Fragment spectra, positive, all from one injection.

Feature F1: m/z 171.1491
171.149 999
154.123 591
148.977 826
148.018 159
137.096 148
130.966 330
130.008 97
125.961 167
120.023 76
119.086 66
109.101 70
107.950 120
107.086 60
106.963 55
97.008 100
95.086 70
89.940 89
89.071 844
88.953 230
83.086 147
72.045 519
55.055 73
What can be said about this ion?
[M+H]+ of C9H18N2O; best candidate, uncertain: 3-Cyclohexyl-1,1-dimethylurea, CN(C)C(=O)NC1CCCCC1. Observed at 171 s.

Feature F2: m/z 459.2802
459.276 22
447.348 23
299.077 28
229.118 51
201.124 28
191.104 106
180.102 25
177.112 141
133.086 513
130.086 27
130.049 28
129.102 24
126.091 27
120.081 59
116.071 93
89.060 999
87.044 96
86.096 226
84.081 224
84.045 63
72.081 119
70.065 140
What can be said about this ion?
By mass alone: 133.086 C6H13O3+, 120.081 C8H10N+, 116.071 C5H10NO2+, 89.060 C4H9O2+, 87.044 C4H7O2+, 86.096 C5H12N+, 84.081 C5H10N+, 84.045 C4H6NO+, 72.081 C4H10N+, 70.065 C4H8N+. Observed at 167 s.

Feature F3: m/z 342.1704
342.170 633 precursor
298.114 79
297.111 738 C18H17O4+ loss of C2H7N
282.087 25
266.089 98
265.086 999 C17H13O3+ loss of C3H11NO
237.091 68 C16H13O2+
233.060 66
229.155 24
205.065 26
183.149 20
130.086 24
126.092 26
120.080 25
116.070 35
114.055 40
86.097 44 C5H12N+
84.081 83 C5H10N+
72.081 24
70.065 100 C4H8N+
58.066 127 C3H8N+
Identity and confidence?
C20H24NO4+; most likely C20H24NO4 as [M]+. No structure assigned. Confidence 0.85. Observed at 165 s.

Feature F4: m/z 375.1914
375.192 355 precursor
357.180 68 C20H25N2O4+ loss of H2O
339.171 200 C20H23N2O3+ loss of 2 H2O
316.173 95
315.170 999 C18H23N2O3+ loss of C2H4O2
312.159 250 C19H22NO3+ loss of CH5NO2
297.159 235 C18H21N2O2+ loss of C2H6O3
294.148 73 C19H20NO2+ loss of CH7NO3
285.159 101 C17H21N2O2+ loss of C3H6O3
252.138 303 C17H18NO+
234.128 69 C17H16N+
224.143 169 C16H18N+
222.128 76 C16H16N+
215.139 78 C10H19N2O3+
210.091 135 C14H12NO+
186.091 145 C12H12NO+
168.081 145 C12H10N+
156.081 73 C11H10N+
132.102 105 C6H14NO2+
130.086 179 C6H12NO2+
86.096 239 C5H12N+
84.081 693 C5H10N+
What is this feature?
C20H27N2O5+; most likely C20H26N2O5 as [M+H]+. No structure assigned. Confidence 0.89. Observed at 161 s.

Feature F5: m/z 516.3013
499.275 228 C22H43O12+ loss of NH3
305.158 71
261.133 49 C12H21O6+
199.097 49 C10H15O4+
195.123 54 C8H19O5+
177.112 94 C8H17O4+
173.081 73 C8H13O4+
155.070 225 C8H11O3+
151.097 50 C6H15O4+
133.086 551 C6H13O3+
131.070 82 C6H11O3+
129.055 49 C6H9O3+
125.060 85 C7H9O2+
111.044 256 C6H7O2+
99.044 409 C5H7O2+
95.049 46 C6H7O+
89.060 999 C4H9O2+
87.044 414 C4H7O2+
86.097 55
83.049 97 C5H7O+
73.029 51 C3H5O2+
69.034 160 C4H5O+
Identity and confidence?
Ion formula probably C22H46NO12+. Confidence 0.69. Observed at 164 s.
Candidates for C22H42O12 [M+NH4]+, with the chance of each: OCCOCCOCCOCCOC1COC2C(OCCOCCOCCOCCO)COC12 0.28; O=C(CCCCC(=O)OCCOCCOCCOCCO)OCCOCCOCCOCCO 0.06; OCCOCCOCCOCCOCCOC1COC2C(OCCOCCOCCO)COC12 (in silico) 0.03; none of these 0.63

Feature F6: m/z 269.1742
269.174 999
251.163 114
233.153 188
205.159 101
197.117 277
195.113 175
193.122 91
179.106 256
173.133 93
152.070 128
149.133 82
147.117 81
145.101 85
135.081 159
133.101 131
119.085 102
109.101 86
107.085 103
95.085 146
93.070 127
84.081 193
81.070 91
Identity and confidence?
Neutral losses: H2O to 251.163, 2 H2O to 233.153, CH2O2 + H2O to 205.159. By mass alone: 149.133 C11H17+, 147.117 C11H15+, 135.081 C9H11O+, 133.101 C10H13+, 119.085 C9H11+, 109.101 C8H13+, 107.085 C8H11+, 95.085 C7H11+, 93.070 C7H9+, 84.081 C5H10N+, 81.070 C6H9+. Observed at 162 s.

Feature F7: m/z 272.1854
254.081 288
249.065 342
237.076 471
231.054 766
226.053 137
223.170 257
219.066 263
213.043 138
212.070 224
209.081 999
191.071 437
177.055 322
116.071 409 C5H10NO2+
95.085 591 C7H11+
90.055 493 C3H8NO2+
86.096 457 C5H12N+
84.081 819 C5H10N+
81.070 317 C6H9+
72.081 311 C4H10N+
70.065 568 C4H8N+
69.070 148 C5H9+
55.055 142 C4H7+
Best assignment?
Ion formula probably C14H26NO4+. Confidence 0.57. Observed at 160 s.

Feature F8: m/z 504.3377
504.335 85 precursor
459.281 176 C20H43O11+ loss of C2H7N
362.121 27
283.174 24
221.138 27
182.081 77 C9H12NO3+
177.112 237 C8H17O4+
153.055 22
140.068 29
137.060 29
136.075 28
133.086 761 C6H13O3+
131.071 22
129.102 66
120.080 56
116.070 63
89.060 999 C4H9O2+
87.044 70 C4H7O2+
86.096 158
84.081 149
72.081 77
70.065 114
Best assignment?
[M+NH4]+ of C22H46O11; best candidate, uncertain: CCOCCOCCOCCOCCOCCOCCOCCOCCOCCOCCO. Class: Organooxygen compounds. Confidence 0.60. Observed at 166 s.
Candidates for C22H46O11 [M+NH4]+, with the chance of each: CCOCCOCCOCCOCCOCCOCCOCCOCCOCCOCCO 0.60; OCCOCCOCCOCCOCCCCOCCOCCOCCOCCOCCO 0.03; none of these 0.37

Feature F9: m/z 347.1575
347.158 999 precursor
329.147 20 C16H22N2NaO4+ loss of H2O
307.110 40
238.079 48
220.068 52
205.066 21
205.047 10
204.063 370 C9H11NNaO3+
189.088 10
187.144 10
186.091 11
180.102 17 C10H14NO2+
169.046 10
148.073 43 C7H11NNaO+
126.091 11
123.079 10
120.081 12
86.096 20 C5H12N+
84.081 30 C5H10N+
72.081 11
70.065 12
70.040 8
Annotation?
Ion formula probably C16H24N2NaO5+. Another ion of the same compound would help confirm this. Confidence 0.70. Observed at 169 s.

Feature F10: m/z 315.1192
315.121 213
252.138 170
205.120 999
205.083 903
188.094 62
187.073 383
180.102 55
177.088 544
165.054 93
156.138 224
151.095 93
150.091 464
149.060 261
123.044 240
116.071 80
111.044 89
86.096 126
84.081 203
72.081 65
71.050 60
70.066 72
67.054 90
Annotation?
By mass alone: 156.138 C9H18NO+, 150.091 C9H12NO+, 123.044 C7H7O2+, 116.071 C5H10NO2+, 111.044 C6H7O2+, 86.096 C5H12N+, 84.081 C5H10N+, 72.081 C4H10N+, 71.050 C4H7O+, 70.066 C4H8N+, 67.054 C5H7+. Observed at 169 s.

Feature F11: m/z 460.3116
460.311 81 precursor
447.347 35
416.258 33
415.254 262 C18H39O10+ loss of C2H7N
371.229 34
221.138 38
177.112 273 C8H17O4+
140.068 59
136.076 29
133.086 754 C6H13O3+
131.070 36
130.087 30
116.071 78
89.060 999 C4H9O2+
87.044 27
86.097 144
84.081 80
72.081 65
70.065 82
Annotation?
[M+NH4]+ of C20H42O10; best candidate, uncertain: PEG-10EO, CCOCCOCCOCCOCCOCCOCCOCCOCCOCCO. Class: Organooxygen compounds. Confidence 0.53. Observed at 158 s.
Candidates for C20H42O10 [M+NH4]+, with the chance of each: PEG-10EO, CCOCCOCCOCCOCCOCCOCCOCCOCCOCCO 0.53; none of these 0.47

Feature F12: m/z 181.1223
181.122 101 precursor
164.071 230
163.112 60 C11H15O+ loss of H2O
163.039 46
145.101 25
139.982 29
136.076 157
135.117 48 C10H15+ loss of CH2O2
122.104 71
121.101 999 C9H13+ loss of C2H4O2
119.086 64 C9H11+ loss of C2H6O2
111.968 47
107.086 46 C8H11+ loss of C3H6O2
93.070 41 C7H9+ loss of C4H8O2
81.070 31
79.054 23
Identity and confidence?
C11H17O2+; most likely C11H16O2 as [M+H]+. No structure assigned. Confidence 0.86. Observed at 160 s.

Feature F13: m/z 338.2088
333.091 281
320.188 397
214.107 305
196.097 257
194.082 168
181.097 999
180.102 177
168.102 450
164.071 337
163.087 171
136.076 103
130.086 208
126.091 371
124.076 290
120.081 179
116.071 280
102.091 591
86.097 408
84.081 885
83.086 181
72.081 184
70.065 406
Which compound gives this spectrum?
By mass alone: 136.076 C8H10NO+, 130.086 C6H12NO2+, 124.076 C7H10NO+, 120.081 C8H10N+, 116.071 C5H10NO2+, 86.097 C5H12N+, 84.081 C5H10N+, 83.086 C6H11+, 72.081 C4H10N+, 70.065 C4H8N+. Observed at 171 s.

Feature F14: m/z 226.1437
194.118 385 C11H16NO2+ loss of CH4O
189.091 87
180.110 114
179.107 384 C11H15O2+ loss of CH5NO
166.123 97 C10H16NO+ loss of C2H4O2
166.094 78
165.091 303 C10H13O2+ loss of C2H7NO
162.100 92
161.096 333 C11H13O+ loss of CH7NO2
147.080 71 C10H11O+ loss of C2H9NO2
138.128 51 C9H16N+ loss of C3H4O3
138.100 48
137.096 279 C9H13O+ loss of C3H7NO2
134.104 53
133.101 246 C10H13+ loss of C2H7NO3
126.091 79 C7H12NO+
125.060 72 C7H9O2+
120.089 233
119.086 999 C9H11+
117.070 80 C9H9+
105.070 51 C8H9+
91.054 142 C7H7+
What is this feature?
Ion formula probably C12H20NO3+. Confidence 0.59. Observed at 162 s.

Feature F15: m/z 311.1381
295.114 27
294.112 390 C18H16NO3+ loss of NH3
248.108 34
235.096 21
234.091 181 C16H12NO+ loss of C2H7NO2
222.091 20
205.098 129 C11H13N2O2+
200.070 44 C12H10NO2+
191.104 23
188.071 412 C11H10NO2+
169.097 38
146.060 67 C9H8NO+
144.081 30
131.069 43
130.065 999 C9H8N+
116.071 80 C5H10NO2+
107.049 324 C7H7O+
86.096 32
84.081 51 C5H10N+
70.065 37
What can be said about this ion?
[M+H]+ of C18H18N2O3; a weak lead is O=C(O)C(Cc1c[nH]c2ccccc12)NCc1ccc(O)cc1 or something close to it. Confidence 0.52. Observed at 163 s.
Candidates for C18H18N2O3 [M+H]+, with the chance of each: O=C(O)C(Cc1c[nH]c2ccccc12)NCc1ccc(O)cc1 0.31; none of these 0.69

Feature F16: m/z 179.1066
179.107 191 precursor
161.096 133 C11H13O+ loss of H2O
159.092 22
137.096 117 C9H13O+ loss of C2H2O
133.101 269 C10H13+ loss of CH2O2
120.089 54
120.052 21
119.086 999 C9H11+ loss of C2H4O2
119.049 124 C8H7O+ loss of C3H8O
117.070 53 C9H9+ loss of C2H6O2
105.070 44 C8H9+ loss of C3H6O2
91.054 209 C7H7+ loss of C4H8O2
58.066 47
Identity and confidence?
C11H15O2+; most likely C11H14O2 as [M+H]+. No structure assigned. Confidence 0.78. Observed at 162 s.

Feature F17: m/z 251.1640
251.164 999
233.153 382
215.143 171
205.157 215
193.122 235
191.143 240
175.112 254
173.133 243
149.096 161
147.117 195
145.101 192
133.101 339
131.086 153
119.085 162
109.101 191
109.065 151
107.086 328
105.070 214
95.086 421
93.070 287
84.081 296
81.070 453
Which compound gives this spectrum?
Neutral losses: H2O to 233.153, 2 H2O to 215.143, C2H4O2 to 191.143. By mass alone: 173.133 C13H17+, 147.117 C11H15+, 145.101 C11H13+, 133.101 C10H13+, 131.086 C10H11+, 119.085 C9H11+, 109.101 C8H13+, 109.065 C7H9O+, 107.086 C8H11+, 105.070 C8H9+, 95.086 C7H11+, 93.070 C7H9+, 84.081 C5H10N+, 81.070 C6H9+. Observed at 164 s.

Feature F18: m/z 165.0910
165.091 67 precursor
147.081 63 C10H11O+ loss of H2O
142.979 63
142.967 192
141.979 233
137.096 266 C9H13O+ loss of CO
136.076 49
120.089 62
120.081 47
119.086 999 C9H11+ loss of CH2O2
118.963 67
109.101 28
105.070 31
100.024 30
93.070 29
91.054 247 C7H7+ loss of C3H6O2
56.965 26
What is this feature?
C10H13O2+; most likely C10H12O2 as [M+H]+. No structure assigned. Confidence 0.83. Observed at 164 s.

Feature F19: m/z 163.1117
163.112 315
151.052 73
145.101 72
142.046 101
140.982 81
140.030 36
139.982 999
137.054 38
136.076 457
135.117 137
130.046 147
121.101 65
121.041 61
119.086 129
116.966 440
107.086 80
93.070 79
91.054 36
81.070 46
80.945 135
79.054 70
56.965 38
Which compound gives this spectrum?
Ion formula probably C11H15O+. Much of the strong signal is not assigned to this ion. Observed at 168 s.

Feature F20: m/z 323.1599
301.095 80
283.085 46
257.106 247 C15H15NO3+•
239.095 201
198.113 79 C10H16NO3+
183.085 49
182.082 59 C9H12NO3+
168.066 94 C8H10NO3+
166.086 158 C9H12NO2+
165.074 65
164.071 105 C9H10NO2+
150.055 442 C8H8NO2+
139.095 44
138.091 999 C8H12NO+
126.091 49 C7H12NO+
124.076 34
122.060 328 C7H8NO+
110.060 90 C6H8NO+
86.096 53 C5H12N+
84.081 62 C5H10N+
83.086 36
70.065 34
What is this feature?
Ion formula probably C16H23N2O5+. The call may need more than this one scan. Confidence 0.68. Observed at 167 s.

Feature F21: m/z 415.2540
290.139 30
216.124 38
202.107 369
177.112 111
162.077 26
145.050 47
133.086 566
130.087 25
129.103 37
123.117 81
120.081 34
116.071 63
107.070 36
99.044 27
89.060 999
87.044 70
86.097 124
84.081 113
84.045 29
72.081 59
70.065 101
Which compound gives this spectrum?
Candidate ion formulas, none certain: C19H35N4O6+ (score 0.11, explains 100%). By mass alone: 133.086 C6H13O3+, 123.117 C9H15+, 116.071 C5H10NO2+, 89.060 C4H9O2+, 87.044 C4H7O2+, 86.097 C5H12N+, 84.081 C5H10N+, 72.081 C4H10N+, 70.065 C4H8N+. Observed at 158 s.

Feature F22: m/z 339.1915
281.047 21
197.100 59
197.081 188 C10H13O4+
196.097 999 C10H14NO3+
194.118 56 C11H16NO2+
182.081 60 C9H12NO3+
181.097 39
164.070 25
136.076 45 C8H10NO+
126.091 140 C7H12NO+
83.086 53 C6H11+
55.055 22
What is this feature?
Ion formula probably C17H27N2O5+. Another ion of the same compound would help confirm this. Confidence 0.69. Observed at 167 s.

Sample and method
Species: Homo sapiens
Acquired on: Q Exactive
Study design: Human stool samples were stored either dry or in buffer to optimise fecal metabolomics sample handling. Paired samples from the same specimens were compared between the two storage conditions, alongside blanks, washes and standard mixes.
Preparation in this study: Fecal samples (200 mg in 1 ml) extracted and analysed by C18 reversed-phase UHPLC on a Thermo Q Exactive in positive mode.
Method: C18 RP UHPLC positive, Q Exactive
Material: stool
Treatment: stored dry (no buffer)
Dataset: Neurogerm Core buffer-stored samples.
